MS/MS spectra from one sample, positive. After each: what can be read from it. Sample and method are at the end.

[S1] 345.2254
345.2242:88[C14H29N6O4+ precursor] 328.1999:37[C14H26N5O4+ (loss of NH3)] 270.1924:6[C12H24N5O2+ (loss of C2H5NO2)] 242.1974:14[C11H24N5O+ (loss of C3H5NO3)] 226.1744:11 225.1717:100[C11H21N4O+ (loss of C3H8N2O3)] 210.1592:9 208.1453:7[C11H18N3O+ (loss of C3H11N3O3)] 189.1239:11[C8H17N2O3+ (loss of C6H12N4O)] 183.1490:43[C10H19N2O+ (loss of C4H10N4O3)] 182.1641:6 175.1194:11[C6H15N4O2+ (loss of C8H14N2O2)] 157.1086:18[C6H13N4O+ (loss of C8H16N2O3)] 140.0816:11[C6H10N3O+] 112.0873:44[C5H10N3+] 110.0715:18[C5H8N3+] 86.0979:10 70.0666:16
What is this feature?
Tentatively Arg-Leu-Gly, CC(C)CC(NC(=O)C(N)CCCN=C(N)N)C(=O)NCC(=O)O or a related isomer (C14H28N6O4, [M+H]+). Class: Polypeptides. (p = 0.51). Retention 28 s.
Structure candidates for C14H28N6O4 [M+H]+, most likely first: 0.18 Arg-Leu-Gly, CC(C)CC(NC(=O)C(N)CCCN=C(N)N)C(=O)NCC(=O)O; 0.08 Arg-Ile-Gly, CCC(C)C(NC(=O)C(N)CCCN=C(N)N)C(=O)NCC(=O)O; 0.74 something else

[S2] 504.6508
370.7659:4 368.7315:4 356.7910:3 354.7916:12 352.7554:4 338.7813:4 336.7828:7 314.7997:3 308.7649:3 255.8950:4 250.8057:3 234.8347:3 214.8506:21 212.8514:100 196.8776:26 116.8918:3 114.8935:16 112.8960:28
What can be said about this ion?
Likely inorganic or metal-containing ion. (p = 0.80). Retention 15 s.

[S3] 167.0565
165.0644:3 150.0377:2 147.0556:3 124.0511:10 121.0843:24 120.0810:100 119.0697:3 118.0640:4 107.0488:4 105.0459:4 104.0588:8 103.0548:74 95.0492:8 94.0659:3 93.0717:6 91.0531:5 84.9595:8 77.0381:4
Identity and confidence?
The ion is C6H7N4O2+. Some main peaks are unassigned, so the spectrum may be mixed. Retention 41 s.

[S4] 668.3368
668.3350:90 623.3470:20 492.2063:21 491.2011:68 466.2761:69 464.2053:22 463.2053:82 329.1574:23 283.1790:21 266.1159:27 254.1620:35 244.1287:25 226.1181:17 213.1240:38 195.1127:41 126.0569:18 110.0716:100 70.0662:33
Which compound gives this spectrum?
Fragments with one fitting formula: 70.0662 C4H8N+. Commonly read as 70.0662 (proline immonium), though other structures fit. Retention 167 s.

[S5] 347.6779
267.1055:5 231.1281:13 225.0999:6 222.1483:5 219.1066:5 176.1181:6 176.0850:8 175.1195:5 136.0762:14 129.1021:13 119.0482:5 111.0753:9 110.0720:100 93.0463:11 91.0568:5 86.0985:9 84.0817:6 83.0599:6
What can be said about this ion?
Fragments with one fitting formula: 84.0817 C5H10N+, 83.0599 C4H7N2+. Retention 176 s.

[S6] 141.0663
139.0501:5 124.0581:3 123.0566:16[C6H7N2O+ (loss of H2O)] 122.0418:5 121.0405:18 97.0780:6 96.0676:2 95.0612:61[C5H7N2+ (loss of CH2O2)] 94.0475:7 93.0448:28[C5H5N2+ (loss of CH4O2)] 82.0522:6 81.0453:100[C4H5N2+ (loss of C2H4O2)] 69.0541:2 68.0491:10[C4H6N+ (loss of C2H3NO2)]
What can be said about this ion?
Tentatively imidazole propionate, O=C(O)CCc1c[nH]cn1 (C6H8N2O2, [M+H]+). Class: Azoles. (p = 0.69). Retention 19 s.
Structure candidates for C6H8N2O2 [M+H]+, most likely first: 0.69 imidazole propionate, O=C(O)CCc1c[nH]cn1; 0.31 something else

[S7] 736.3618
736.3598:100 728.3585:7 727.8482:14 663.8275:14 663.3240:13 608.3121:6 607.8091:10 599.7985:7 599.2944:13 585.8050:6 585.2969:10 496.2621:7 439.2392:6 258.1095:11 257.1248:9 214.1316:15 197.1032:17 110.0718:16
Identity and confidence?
Not annotated. Retention 129 s.

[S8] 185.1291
170.0623:2 144.0813:6 143.0725:4 142.0680:3 131.9736:2 128.9389:3 127.0935:3 126.0915:100[C7H12NO+ (piece *CCCN1CCCC1=O)] 125.1059:4 118.9454:2 118.0653:10[C8H8N+ (loss of CH9NO2)] 117.0580:4 115.0522:4 113.9635:5 99.0623:5 98.0603:42[C5H8NO+ (loss of C4H9NO)] 97.9702:8 70.0658:3
What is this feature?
Likely N-[3-(2-oxopyrrolidin-1-yl)propyl]acetamide, CC(=O)NCCCN1CCCC1=O (C9H16N2O2, [M+H]+). (p = 0.77). Retention 91 s.
Structure candidates for C9H16N2O2 [M+H]+, most likely first: 0.77 N-[3-(2-oxopyrrolidin-1-yl)propyl]acetamide, CC(=O)NCCCN1CCCC1=O; 0.23 something else

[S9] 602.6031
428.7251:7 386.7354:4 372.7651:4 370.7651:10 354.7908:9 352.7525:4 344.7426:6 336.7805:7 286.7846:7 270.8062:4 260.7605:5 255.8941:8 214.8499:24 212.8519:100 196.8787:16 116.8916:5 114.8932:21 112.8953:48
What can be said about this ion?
Likely inorganic or metal-containing ion. (p = 0.65). Retention 15 s.

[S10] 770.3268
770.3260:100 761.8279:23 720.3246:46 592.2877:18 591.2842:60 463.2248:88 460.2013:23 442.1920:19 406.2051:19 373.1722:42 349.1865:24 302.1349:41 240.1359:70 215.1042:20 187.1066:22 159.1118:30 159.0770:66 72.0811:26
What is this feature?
Fragments with one fitting formula: 159.0770 C6H11N2O3+, 72.0811 C4H10N+. Retention 123 s.

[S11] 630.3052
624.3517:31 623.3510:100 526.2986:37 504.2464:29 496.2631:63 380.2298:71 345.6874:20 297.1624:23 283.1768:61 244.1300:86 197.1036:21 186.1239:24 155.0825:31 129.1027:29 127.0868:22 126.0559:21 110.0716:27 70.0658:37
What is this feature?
Fragments with one fitting formula: 126.0559 C6H8NO2+, 70.0658 C4H8N+. Commonly read as 70.0658 (proline immonium), though other structures fit. Retention 161 s.

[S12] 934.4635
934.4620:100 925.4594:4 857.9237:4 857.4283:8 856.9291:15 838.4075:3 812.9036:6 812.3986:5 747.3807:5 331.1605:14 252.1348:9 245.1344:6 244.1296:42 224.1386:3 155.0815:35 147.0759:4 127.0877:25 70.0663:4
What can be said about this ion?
Fragments with one fitting formula: 127.0877 C6H11N2O+, 70.0663 C4H8N+. Retention 163 s.

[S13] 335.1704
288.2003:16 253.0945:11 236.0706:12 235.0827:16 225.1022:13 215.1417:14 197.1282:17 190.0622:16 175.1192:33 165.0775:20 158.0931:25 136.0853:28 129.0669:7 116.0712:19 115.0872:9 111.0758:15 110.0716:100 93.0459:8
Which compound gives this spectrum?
Fragments with one fitting formula: 116.0712 C5H10NO2+, 115.0872 C5H11N2O+. Retention 41 s.

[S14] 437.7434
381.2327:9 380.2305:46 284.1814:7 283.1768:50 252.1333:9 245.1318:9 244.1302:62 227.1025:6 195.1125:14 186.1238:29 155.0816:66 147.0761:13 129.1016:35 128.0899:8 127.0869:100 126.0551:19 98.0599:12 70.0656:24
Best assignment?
Fragments with one fitting formula: 147.0761 C5H11N2O3+, 70.0656 C4H8N+. Commonly read as 70.0656 (proline immonium), though other structures fit. Retention 136 s.

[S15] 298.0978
197.1038:5[C8H13N4O2+ (loss of C3H3NOS)] 176.1200:5 164.9859:7 164.0938:100[C7H10N5+ (loss of C4H6O3S)] 162.0775:7[C7H8N5+ (loss of C4H8O3S)] 136.0627:100[C5H6N5+ (loss of C6H10O3S)] 131.0011:5 120.0798:7 120.0560:5[C6H6N3+ (loss of C5H10N2O3S)] 112.0853:6 110.0723:29[C5H8N3+ (loss of C6H8N2O3S)] 93.0471:5 91.0544:6[C7H7+] 84.0824:9
What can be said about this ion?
Ion C11H16N5O3S+, likely [M+H]+ of C11H15N5O3S; structure open. (p = 0.77). Retention 138 s.

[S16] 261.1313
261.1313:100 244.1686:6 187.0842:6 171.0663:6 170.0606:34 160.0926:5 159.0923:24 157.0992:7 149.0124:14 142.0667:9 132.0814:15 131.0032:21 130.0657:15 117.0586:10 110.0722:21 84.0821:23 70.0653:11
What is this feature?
Fragments with one fitting formula: 132.0814 C9H10N+, 70.0653 C4H8N+. Commonly read as 70.0653 (proline immonium), though other structures fit. Retention 143 s.

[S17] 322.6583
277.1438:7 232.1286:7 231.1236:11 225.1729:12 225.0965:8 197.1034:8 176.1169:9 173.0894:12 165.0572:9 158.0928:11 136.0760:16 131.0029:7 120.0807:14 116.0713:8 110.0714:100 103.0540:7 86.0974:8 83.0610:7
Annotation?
Fragments with one fitting formula: 120.0807 C8H10N+, 116.0713 C5H10NO2+, 110.0714 C5H8N3+, 103.0540 C8H7+, 86.0974 C5H12N+, 83.0610 C4H7N2+. Commonly read as 110.0714 (histidine immonium), though other structures fit. Retention 167 s.

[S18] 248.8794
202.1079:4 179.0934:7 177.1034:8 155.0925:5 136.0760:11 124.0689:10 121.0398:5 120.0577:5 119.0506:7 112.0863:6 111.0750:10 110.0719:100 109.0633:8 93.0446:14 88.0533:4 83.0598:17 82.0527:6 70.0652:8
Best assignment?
Unknown. Retention 160 s.

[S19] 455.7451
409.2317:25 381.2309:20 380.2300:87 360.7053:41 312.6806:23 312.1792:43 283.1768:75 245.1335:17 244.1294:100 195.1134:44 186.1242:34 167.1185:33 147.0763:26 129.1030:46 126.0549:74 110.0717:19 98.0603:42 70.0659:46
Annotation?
Fragments with one fitting formula: 147.0763 C5H11N2O3+, 129.1030 C6H13N2O+, 70.0659 C4H8N+. Commonly read as 70.0659 (proline immonium), though other structures fit. Retention 148 s.

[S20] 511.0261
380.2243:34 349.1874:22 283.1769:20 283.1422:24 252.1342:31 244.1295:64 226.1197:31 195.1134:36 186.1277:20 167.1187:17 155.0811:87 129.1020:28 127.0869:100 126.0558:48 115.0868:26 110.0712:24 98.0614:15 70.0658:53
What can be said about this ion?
Fragments with one fitting formula: 126.0558 C6H8NO2+, 115.0868 C5H11N2O+, 110.0712 C5H8N3+, 70.0658 C4H8N+. Commonly read as 110.0712 (histidine immonium), 70.0658 (proline immonium), though other structures fit. Retention 166 s.

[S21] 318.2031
314.9731:15 296.9630:8 293.9958:12 275.9843:7 257.9749:11 255.9375:8 246.9919:9 239.9657:13 228.9811:7 221.9543:26 205.1209:13[C11H15N3O+•] 185.1664:76[C10H21N2O+ (loss of C4H7NO4)] 154.9420:8 149.9635:9 149.0143:8 136.9328:7 86.0970:100[C5H12N+] 72.0816:37[C4H10N+]
What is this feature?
Tentative composition C14H28N3O5+. (p = 0.58). Retention 64 s.
Structure candidates for C14H27N3O5 [M+H]+, most likely first: 0.16 Leu-Val-Ser, CC(C)CC(N)C(=O)NC(C(=O)NC(CO)C(=O)O)C(C)C; 0.11 Val-Leu-Ser, CC(C)CC(NC(=O)C(N)C(C)C)C(=O)NC(CO)C(=O)O; 0.06 Val-Ile-Ser, CCC(C)C(NC(=O)C(N)C(C)C)C(=O)NC(CO)C(=O)O; 0.06 Leu-Ser-Val, CC(C)CC(N)C(=O)NC(CO)C(=O)NC(C(=O)O)C(C)C; 0.05 Ile-Val-Ser, CCC(C)C(N)C(=O)NC(C(=O)NC(CO)C(=O)O)C(C)C; 0.56 something else

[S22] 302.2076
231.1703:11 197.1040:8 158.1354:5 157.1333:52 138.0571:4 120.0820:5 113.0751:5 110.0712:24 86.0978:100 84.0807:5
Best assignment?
Ion C14H28N3O4+, likely [M+H]+ of C14H27N3O4; structure open. Retention 174 s.

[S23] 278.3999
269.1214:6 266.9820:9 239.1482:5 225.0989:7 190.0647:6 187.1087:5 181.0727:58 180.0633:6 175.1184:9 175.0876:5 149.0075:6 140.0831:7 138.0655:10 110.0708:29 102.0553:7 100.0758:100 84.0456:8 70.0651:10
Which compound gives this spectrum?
Fragments with one fitting formula: 70.0651 C4H8N+. Retention 80 s.

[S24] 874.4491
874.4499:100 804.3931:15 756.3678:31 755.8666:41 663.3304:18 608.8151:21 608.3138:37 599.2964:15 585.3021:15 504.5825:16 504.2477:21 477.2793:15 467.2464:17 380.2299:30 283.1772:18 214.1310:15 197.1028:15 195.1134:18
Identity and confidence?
Unassigned. Retention 166 s.

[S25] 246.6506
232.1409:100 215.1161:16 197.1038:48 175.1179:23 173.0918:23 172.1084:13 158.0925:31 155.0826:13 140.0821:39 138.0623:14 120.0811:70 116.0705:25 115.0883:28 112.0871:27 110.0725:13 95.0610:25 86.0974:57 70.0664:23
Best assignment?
No confident match or formula. Retention 169 s.

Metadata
Source: Homo sapiens
Acquired on: maXis
Study design: Saliva from ten healthy volunteers was collected at nine time points over a day, with some time points taken before and after tooth brushing. The study profiles saliva metabolite variation over time and with brushing.
Treatment: after tooth brushing
Material: saliva
Extract: methanol
Time: time point 2
Title: SEED - Saliva Metabolomics
MassIVE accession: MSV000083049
